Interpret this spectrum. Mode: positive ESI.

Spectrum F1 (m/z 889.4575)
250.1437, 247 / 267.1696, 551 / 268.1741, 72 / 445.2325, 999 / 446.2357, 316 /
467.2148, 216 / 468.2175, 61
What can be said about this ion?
Ion C48H65N4O12+, likely [2M+H]+ of C24H32N2O6; structure open. This ion alone may not settle the call. (p = 0.84). Observed at 3.9 min.
Peak assignments: 250.1437 C14H20NO3+; 267.1696 C14H23N2O3+

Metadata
Species: Mus musculus
Mass spectrometer: maXis
Preparation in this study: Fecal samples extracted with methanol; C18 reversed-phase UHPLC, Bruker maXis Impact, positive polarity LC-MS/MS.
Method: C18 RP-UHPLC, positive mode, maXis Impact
Material: feces
Extract: methanol
Dataset: SEED Mouse Fecal
MassIVE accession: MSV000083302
